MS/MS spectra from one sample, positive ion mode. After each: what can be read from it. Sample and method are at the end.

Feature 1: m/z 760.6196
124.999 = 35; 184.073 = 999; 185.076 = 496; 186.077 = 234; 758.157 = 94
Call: Best ion formula, uncertain: C43H87NO7P+. This scan alone may not settle the call. Elutes at 6.3 min.
Fragment ions: 184.073: C5H15NO4P+

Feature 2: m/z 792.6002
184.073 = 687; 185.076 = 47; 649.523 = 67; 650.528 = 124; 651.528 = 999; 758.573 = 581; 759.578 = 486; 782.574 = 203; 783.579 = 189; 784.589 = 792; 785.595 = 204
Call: The ion is C46H83NO7P+. This scan alone may not settle the call. Elutes at 6.4 min.

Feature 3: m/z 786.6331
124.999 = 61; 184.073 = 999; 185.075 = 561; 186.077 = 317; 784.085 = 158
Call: Best ion formula, uncertain: C45H87NO7P+. The selected precursor is its M+2 isotope peak. Elutes at 6.4 min.

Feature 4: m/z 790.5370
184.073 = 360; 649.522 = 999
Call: Best ion formula, uncertain: C45H77NO8P+. Elutes at 6.4 min.
Fragment ions: 184.073: C5H15NO4P+; 649.522: C43H69O4+

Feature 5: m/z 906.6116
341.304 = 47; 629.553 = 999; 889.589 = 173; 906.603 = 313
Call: Likely formula C47H85O13P ([M+NH4]+, ion C47H89NO13P+). Likely class: Glycerophospholipids. Elutes at 6.5 min.
Fragment ions: 341.304: C21H41O3+; 629.553: C41H73O4+; 906.603: C47H89NO13P+ precursor

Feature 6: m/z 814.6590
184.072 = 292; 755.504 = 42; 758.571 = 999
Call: Best ion formula, uncertain: C48H89NNaO7+. Another ion of the same compound would help confirm this. Elutes at 6.6 min.

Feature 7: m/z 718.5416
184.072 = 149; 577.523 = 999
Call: Best ion formula, uncertain: C39H77NO8P+. Likely class: Glycerophospholipids. Elutes at 6.8 min.
Fragment ions: 184.072: C5H15NO4P+; 577.523: C37H69O4+

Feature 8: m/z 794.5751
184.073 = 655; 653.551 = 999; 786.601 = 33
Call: Best ion formula, uncertain: C45H81NO8P+. Likely class: Glycerophospholipids. Elutes at 7.0 min.
Fragment ions: 184.073: C5H15NO4P+; 653.551: C43H73O4+

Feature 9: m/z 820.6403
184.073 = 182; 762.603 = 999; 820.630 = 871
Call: Likely the lipid HexCer 40:2;O3 (C46H87NO9, [M+Na]+). Another ion of the same compound would help confirm this. Elutes at 7.2 min.

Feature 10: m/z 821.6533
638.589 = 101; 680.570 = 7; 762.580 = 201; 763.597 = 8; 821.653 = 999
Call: Likely the lipid SM 41:2;O2 (C46H91N2O6P, [M+Na]+). Elutes at 7.5 min.
Fragment ions: 762.580: C43H82NNaO6P+; 763.597: C44H85NaO6P+; 821.653: C46H91N2NaO6P+ precursor

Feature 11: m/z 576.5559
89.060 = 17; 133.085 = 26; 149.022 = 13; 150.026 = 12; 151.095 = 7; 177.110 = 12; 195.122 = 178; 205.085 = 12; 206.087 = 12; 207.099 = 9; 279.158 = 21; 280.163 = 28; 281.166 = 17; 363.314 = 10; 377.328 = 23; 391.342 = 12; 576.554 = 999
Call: Best ion formula, uncertain: C34H74NO5+. Elutes at 7.5 min.
Structure candidates for C34H70O5 [M+NH4]+, most likely first: 16% CCCCCCCCCCCCCCCCCCCCCCCCCCOCCOCCOCCOCCO (in silico); 84% not listed
Fragment ions: 195.122: C8H19O5+; 377.328: C21H45O5+; 391.342: C22H47O5+; 576.554: C34H74NO5+ precursor

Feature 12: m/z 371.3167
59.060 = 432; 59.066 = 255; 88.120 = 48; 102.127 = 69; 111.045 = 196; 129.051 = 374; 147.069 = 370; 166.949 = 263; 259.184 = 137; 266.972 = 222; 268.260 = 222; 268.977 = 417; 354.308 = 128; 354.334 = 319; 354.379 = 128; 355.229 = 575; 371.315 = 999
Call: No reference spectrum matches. Formula: undetermined. Fragments with one fitting formula: 102.127 C6H16N+, 59.060 C2H7N2+. Elutes at 7.6 min.

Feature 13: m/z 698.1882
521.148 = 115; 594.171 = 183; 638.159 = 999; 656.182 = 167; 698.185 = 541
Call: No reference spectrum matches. Ranked ion formulas (unconfirmed): C37H32NO13+ 0.09. Precursor loses C2H4O2 to 638.159. Elutes at 7.6 min.

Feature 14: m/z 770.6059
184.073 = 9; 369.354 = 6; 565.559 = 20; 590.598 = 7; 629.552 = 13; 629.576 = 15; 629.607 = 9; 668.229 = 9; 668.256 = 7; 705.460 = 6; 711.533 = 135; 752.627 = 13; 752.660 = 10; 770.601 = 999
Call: A weak lead: PC O-34:0, C42H86NO7P, [M+Na]+. This scan alone may not settle the call. Elutes at 7.6 min.
Fragment ions: 369.354: C27H45+; 565.559: C37H73O3+; 711.533: C39H77NaO7P+; 770.601: C42H86NNaO7P+ precursor

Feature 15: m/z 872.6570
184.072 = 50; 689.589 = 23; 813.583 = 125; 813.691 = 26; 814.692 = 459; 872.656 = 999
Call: The ion is C50H92NNaO7P+. Elutes at 7.8 min.

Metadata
Sample origin: Mus musculus
Treatment: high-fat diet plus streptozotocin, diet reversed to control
Time: 24 weeks of age
Strain: C57BL/6
Material: plasma
Project: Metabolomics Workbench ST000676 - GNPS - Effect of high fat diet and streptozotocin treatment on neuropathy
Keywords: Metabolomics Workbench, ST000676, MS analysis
